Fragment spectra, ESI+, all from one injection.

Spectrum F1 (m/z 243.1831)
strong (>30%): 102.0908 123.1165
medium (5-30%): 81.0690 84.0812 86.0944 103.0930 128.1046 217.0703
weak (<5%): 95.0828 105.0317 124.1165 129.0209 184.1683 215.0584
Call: Formula candidates: C11H23N4O2+ 0.11. Low-mass fragments fit 84.0812 C5H10N+. RT = 100 s

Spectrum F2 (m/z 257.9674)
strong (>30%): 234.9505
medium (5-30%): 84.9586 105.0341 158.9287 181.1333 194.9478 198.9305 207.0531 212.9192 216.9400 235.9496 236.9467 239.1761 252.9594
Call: Reads as inorganic or metal-containing ion. RT = 135 s

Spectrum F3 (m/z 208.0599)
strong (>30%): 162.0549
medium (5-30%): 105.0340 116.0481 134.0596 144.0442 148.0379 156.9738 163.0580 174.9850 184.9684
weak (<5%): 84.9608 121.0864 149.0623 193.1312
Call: C10H10NO4+; most likely C10H9NO4 as [M+H]+. No structure assigned. Likely class: Indoles and derivatives. A better scan would help confirm this. RT = 97 s.
Chance of each structure for C10H9NO4 [M+H]+: 2-(7-hydroxy-2-oxo-1,3-dihydroindol-3-yl)acetic acid, O=C(O)CC1C(=O)Nc2c(O)cccc21: 0.12; 2-(6-hydroxy-2-oxo-1,3-dihydroindol-3-yl)acetic acid, O=C(O)CC1C(=O)Nc2cc(O)ccc21: 0.04; 2-(5-hydroxy-2-oxo-1,3-dihydroindol-3-yl)acetic acid, O=C(O)CC1C(=O)Nc2ccc(O)cc21 (in silico): 0.03; something else: 0.81
Fragment ions: 105.0340: C7H5O+; 116.0481: C8H6N+; 134.0596: C8H8NO+; 144.0442: C9H6NO+; 148.0379: C8H6NO2+; 162.0549: C9H8NO2+

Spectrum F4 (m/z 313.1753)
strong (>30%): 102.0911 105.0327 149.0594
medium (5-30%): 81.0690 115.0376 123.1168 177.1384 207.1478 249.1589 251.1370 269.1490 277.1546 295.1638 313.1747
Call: Formula candidates: C15H25N2O5+ 0.55. If right, neutral C15H24N2O5, [M+H]+. If C15H25N2O5+: fragment formulas: 295.1638 C15H23N2O4+, 277.1546 C15H21N2O3+, 269.1490 C13H21N2O4+, 251.1370 C13H19N2O3+, 249.1589 C14H21N2O2+, 207.1478 C12H19N2O+, 177.1384 C11H17N2+, 149.0594 C9H9O2+, 123.1168 C9H15+, 115.0376 C5H7O3+, 105.0327 C7H5O+, 102.0911 C5H12NO+, 81.0690 C6H9+. Neutral losses: 2 H2O to 277.1546, CH2O2 + H2O to 249.1589. RT = 136 s

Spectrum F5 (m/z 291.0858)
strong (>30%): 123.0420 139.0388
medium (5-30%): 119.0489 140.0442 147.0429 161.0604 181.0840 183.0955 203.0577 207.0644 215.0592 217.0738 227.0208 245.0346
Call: Tentatively epicatechin, Oc1cc(O)c2c(c1)OC(c1ccc(O)c(O)c1)C(O)C2 or a related isomer (C15H14O6, [M+H]+). Likely class: Flavonoids. RT = 67 s.
Chance of each structure for C15H14O6 [M+H]+: epicatechin, Oc1cc(O)c2c(c1)OC(c1ccc(O)c(O)c1)C(O)C2: 0.35; 2-(2,3-dihydroxyphenyl)-3,4-dihydro-2H-chromene-3,5,7-triol, Oc1cc(O)c2c(c1)OC(c1cccc(O)c1O)C(O)C2: 0.06; something else: 0.59
Fragment ions: 119.0489: C8H7O+; 139.0388: C7H7O3+; 147.0429: C9H7O2+; 161.0604: C10H9O2+; 203.0577: C8H11O6+; 207.0644: C11H11O4+

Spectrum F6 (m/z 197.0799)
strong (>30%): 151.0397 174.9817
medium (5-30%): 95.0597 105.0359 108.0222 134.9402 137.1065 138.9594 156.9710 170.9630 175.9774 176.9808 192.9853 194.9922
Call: Best ion formula, uncertain: C10H13O4+. Much of the strong signal is not assigned to this ion. RT = 130 s

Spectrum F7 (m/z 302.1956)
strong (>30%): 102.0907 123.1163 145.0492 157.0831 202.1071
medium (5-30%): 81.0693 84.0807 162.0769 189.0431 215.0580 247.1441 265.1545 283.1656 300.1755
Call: Best ion formula, uncertain: C15H28NO5+. RT = 36 s.
Fragment ions: 81.0693: C6H9+; 84.0807: C5H10N+; 102.0907: C5H12NO+; 123.1163: C9H15+; 145.0492: C6H9O4+; 162.0769: C6H12NO4+; 202.1071: C9H16NO4+

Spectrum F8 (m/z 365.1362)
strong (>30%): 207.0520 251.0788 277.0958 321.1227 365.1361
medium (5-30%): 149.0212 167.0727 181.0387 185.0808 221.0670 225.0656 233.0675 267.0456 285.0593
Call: Reads as metal adduct ion. RT = 121 s

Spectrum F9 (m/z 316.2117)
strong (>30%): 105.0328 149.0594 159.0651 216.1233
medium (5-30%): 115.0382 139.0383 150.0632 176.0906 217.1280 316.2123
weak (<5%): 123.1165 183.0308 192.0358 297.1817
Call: Tentatively COC(=O)CCC(=O)OCCN1C(C)(C)CC(O)CC1(C)C or a related isomer (C16H29NO5, [M+H]+). RT = 93 s.
Chance of each structure for C16H29NO5 [M+H]+: COC(=O)CCC(=O)OCCN1C(C)(C)CC(O)CC1(C)C: 0.41; C=C(CC(=O)OC)OOCCN1C(C)(C)CC(O)CC1(C)C: 0.07; COC(=O)CCC(=O)OCCN1C(C)(C)CCC(O)C1(C)C: 0.05; something else: 0.47
Fragment ions: 105.0328: C7H5O+; 115.0382: C5H7O3+; 123.1165: C9H15+; 139.0383: C7H7O3+; 149.0594: C9H9O2+; 159.0651: C7H11O4+; 176.0906: C7H14NO4+; 216.1233: C10H18NO4+; 316.2123: C16H30NO5+ precursor

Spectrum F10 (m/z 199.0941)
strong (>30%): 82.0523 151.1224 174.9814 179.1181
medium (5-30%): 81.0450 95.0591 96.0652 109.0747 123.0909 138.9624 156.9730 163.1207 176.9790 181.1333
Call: Composition C8H16NaO4+; not identified further. Another ion of the same compound would help confirm this. Much of the strong signal is not assigned to this ion. RT = 43 s

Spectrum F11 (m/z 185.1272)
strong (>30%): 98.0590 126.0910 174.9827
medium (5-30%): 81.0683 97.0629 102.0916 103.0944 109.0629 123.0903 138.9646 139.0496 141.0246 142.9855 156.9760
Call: Tentatively N-[3-(2-oxopyrrolidin-1-yl)propyl]acetamide, CC(=O)NCCCN1CCCC1=O (C9H16N2O2, [M+H]+). RT = 41 s.
Chance of each structure for C9H16N2O2 [M+H]+: N-[3-(2-oxopyrrolidin-1-yl)propyl]acetamide, CC(=O)NCCCN1CCCC1=O: 0.70; something else: 0.30
Fragment ions: 81.0683: C6H9+; 98.0590: C5H8NO+; 102.0916: C5H12NO+; 123.0903: C7H11N2+; 126.0910: C7H12NO+

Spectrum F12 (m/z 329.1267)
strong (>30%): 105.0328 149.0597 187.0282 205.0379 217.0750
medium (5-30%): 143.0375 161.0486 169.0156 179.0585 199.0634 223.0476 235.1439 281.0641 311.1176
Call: Reads as metal adduct ion. RT = 60 s

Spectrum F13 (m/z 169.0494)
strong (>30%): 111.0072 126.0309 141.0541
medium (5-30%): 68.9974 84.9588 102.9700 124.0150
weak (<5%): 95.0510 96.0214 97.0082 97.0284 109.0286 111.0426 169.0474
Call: Tentatively 2,6-Dimethoxyquinone, COC1=CC(=O)C=C(OC)C1=O (C8H8O4, [M+H]+). Likely class: Organooxygen compounds. RT = 103 s.
Chance of each structure for C8H8O4 [M+H]+: 2,6-Dimethoxyquinone, COC1=CC(=O)C=C(OC)C1=O: 0.59; 2,5-Dimethoxy-1,4-benzoquinone, COC1=CC(=O)C(OC)=CC1=O: 0.14; 4,5-dimethoxycyclohexa-3,5-diene-1,2-dione, COC1=CC(=O)C(=O)C=C1OC: 0.05; 3,5-dimethoxycyclohexa-3,5-diene-1,2-dione, COC1=CC(=O)C(=O)C(OC)=C1: 0.04; something else: 0.18
Fragment ions: 68.9974: C3HO2+; 111.0072: C5H3O3+; 141.0541: C7H9O3+

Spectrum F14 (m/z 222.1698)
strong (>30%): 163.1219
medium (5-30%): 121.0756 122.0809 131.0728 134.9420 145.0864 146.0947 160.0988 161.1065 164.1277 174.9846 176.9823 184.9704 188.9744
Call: C11H20N5+; most likely C11H19N5 as [M+H]+. No structure assigned. A better scan would help confirm this. RT = 111 s.
Fragment ions: 121.0756: C7H9N2+; 161.1065: C10H13N2+; 163.1219: C10H15N2+

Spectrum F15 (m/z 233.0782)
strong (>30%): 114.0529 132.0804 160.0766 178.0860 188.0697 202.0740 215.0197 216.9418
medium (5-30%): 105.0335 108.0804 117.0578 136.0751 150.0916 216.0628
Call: Composition C11H14NaO4+; not identified further. Another ion of the same compound would help confirm this. Much of the strong signal is not assigned to this ion. RT = 66 s

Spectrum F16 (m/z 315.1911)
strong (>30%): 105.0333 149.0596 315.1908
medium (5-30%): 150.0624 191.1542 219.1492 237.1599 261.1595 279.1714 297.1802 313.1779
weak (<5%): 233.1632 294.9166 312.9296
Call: Neutral losses: H2O to 297.1802, 2 H2O to 279.1714, 3 H2O to 261.1595. RT = 116 s

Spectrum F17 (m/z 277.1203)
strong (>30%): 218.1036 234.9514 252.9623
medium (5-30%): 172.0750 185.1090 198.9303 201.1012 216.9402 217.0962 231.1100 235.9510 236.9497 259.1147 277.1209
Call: Best ion formula, uncertain: C14H17N2O4+. A better scan would help confirm this. Much of the strong signal is not assigned to this ion. RT = 77 s

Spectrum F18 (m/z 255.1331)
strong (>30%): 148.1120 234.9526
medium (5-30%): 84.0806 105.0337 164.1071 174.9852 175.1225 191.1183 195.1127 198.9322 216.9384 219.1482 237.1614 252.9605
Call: Best ion formula, uncertain: C12H19N2O4+. Much of the strong signal is not assigned to this ion. RT = 39 s

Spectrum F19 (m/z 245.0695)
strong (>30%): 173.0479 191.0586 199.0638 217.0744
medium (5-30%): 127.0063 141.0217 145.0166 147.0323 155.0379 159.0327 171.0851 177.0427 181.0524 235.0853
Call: Reads as metal adduct ion. A better scan would help confirm this. RT = 58 s

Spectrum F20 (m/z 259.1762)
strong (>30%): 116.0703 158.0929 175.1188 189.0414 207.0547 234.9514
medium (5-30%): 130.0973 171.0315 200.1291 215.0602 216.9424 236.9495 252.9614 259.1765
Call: C11H23N4O3+; most likely C11H22N4O3 as [M+H]+. No structure assigned. Much of the strong signal is not assigned to this ion. RT = 48 s

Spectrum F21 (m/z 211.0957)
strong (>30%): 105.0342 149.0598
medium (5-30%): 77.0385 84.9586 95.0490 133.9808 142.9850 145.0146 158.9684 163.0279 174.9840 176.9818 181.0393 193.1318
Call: Tentatively 2-(2-Hydroxyethoxy)ethyl benzoate, O=C(OCCOCCO)c1ccccc1 (C11H14O4, [M+H]+). Likely class: Benzene and substituted derivatives. A better scan would help confirm this. RT = 68 s.
Chance of each structure for C11H14O4 [M+H]+: 2-(2-Hydroxyethoxy)ethyl benzoate, O=C(OCCOCCO)c1ccccc1: 0.68; something else: 0.32
Fragment ions: 77.0385: C6H5+; 95.0490: C6H7O+; 105.0342: C7H5O+; 149.0598: C9H9O2+

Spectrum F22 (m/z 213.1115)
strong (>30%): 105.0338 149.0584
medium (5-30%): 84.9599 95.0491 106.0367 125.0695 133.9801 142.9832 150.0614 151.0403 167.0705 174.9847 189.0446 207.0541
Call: Best ion formula, uncertain: C11H17O4+. Another ion of the same compound would help confirm this. RT = 49 s.
Fragment ions: 95.0491: C6H7O+; 105.0338: C7H5O+; 149.0584: C9H9O2+; 151.0403: C8H7O3+; 167.0705: C9H11O3+

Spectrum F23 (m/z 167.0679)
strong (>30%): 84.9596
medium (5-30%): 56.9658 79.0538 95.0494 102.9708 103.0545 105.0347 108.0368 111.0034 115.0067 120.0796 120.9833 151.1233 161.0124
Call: Reads as inorganic or metal-containing ion. A better scan would help confirm this. RT = 38 s

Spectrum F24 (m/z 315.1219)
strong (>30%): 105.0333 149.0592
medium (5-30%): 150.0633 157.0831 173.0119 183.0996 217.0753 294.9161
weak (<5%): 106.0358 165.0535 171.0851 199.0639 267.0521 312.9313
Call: Likely Diethylene glycol dibenzoate, O=C(OCCOCCOC(=O)c1ccccc1)c1ccccc1 (C18H18O5, [M+H]+). RT = 62 s.
Chance of each structure for C18H18O5 [M+H]+: Diethylene glycol dibenzoate, O=C(OCCOCCOC(=O)c1ccccc1)c1ccccc1: 0.79; something else: 0.21
Fragment ions: 105.0333: C7H5O+ benzoyl; 149.0592: C9H9O2+ (piece *CCOC(=O)c1ccccc1); 165.0535: C9H9O3+ (piece *OCCOC(=O)c1ccccc1); 183.0996: C10H15O3+

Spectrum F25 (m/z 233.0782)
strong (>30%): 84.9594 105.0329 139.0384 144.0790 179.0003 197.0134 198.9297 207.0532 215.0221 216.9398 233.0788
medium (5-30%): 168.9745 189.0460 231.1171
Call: Composition C11H14NaO4+; not identified further. Another ion of the same compound would help confirm this. Much of the strong signal is not assigned to this ion. RT = 98 s

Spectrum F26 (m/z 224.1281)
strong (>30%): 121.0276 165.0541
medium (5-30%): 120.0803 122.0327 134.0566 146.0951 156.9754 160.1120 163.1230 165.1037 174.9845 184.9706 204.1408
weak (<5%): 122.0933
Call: Best ion formula, uncertain: C12H18NO3+. Likely class: Benzene and substituted derivatives. RT = 41 s.
Fragment ions: 120.0803: C8H10N+; 121.0276: C7H5O2+; 146.0951: C10H12N+; 160.1120: C11H14N+; 165.0541: C9H9O3+

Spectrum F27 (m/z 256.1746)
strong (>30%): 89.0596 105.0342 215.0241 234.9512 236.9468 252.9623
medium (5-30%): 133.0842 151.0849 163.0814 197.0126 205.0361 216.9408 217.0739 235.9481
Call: Best ion formula, uncertain: C10H26NO6+. Much of the strong signal is not assigned to this ion. RT = 63 s

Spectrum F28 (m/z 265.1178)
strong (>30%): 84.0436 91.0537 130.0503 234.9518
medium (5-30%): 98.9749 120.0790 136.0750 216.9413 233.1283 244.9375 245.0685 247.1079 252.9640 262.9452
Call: Tentatively Phenylacetylglutamine, NC(=O)CCC(NC(=O)Cc1ccccc1)C(=O)O (C13H16N2O4, [M+H]+). Likely class: Carboxylic acids and derivatives. RT = 106 s.
Chance of each structure for C13H16N2O4 [M+H]+: Phenylacetylglutamine, NC(=O)CCC(NC(=O)Cc1ccccc1)C(=O)O: 0.58; something else: 0.42
Fragment ions: 84.0436: C4H6NO+; 91.0537: C7H7+; 130.0503: C5H8NO3+; 136.0750: C8H10NO+; 247.1079: C13H15N2O3+

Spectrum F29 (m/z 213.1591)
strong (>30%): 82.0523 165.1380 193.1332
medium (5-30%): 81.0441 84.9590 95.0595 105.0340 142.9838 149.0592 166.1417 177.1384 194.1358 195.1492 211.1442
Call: C11H21N2O2+; most likely C11H20N2O2 as [M+H]+. No structure assigned. RT = 124 s.
Fragment ions: 81.0441: C4H5N2+; 95.0595: C5H7N2+; 105.0340: C7H5O+; 165.1380: C10H17N2+; 177.1384: C11H17N2+; 195.1492: C11H19N2O+

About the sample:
Source: Homo sapiens
MS platform: impact
Sample metadata: method: C18 RP-UHPLC, positive mode, Bruker Maxis Impact; material: Urine
Title: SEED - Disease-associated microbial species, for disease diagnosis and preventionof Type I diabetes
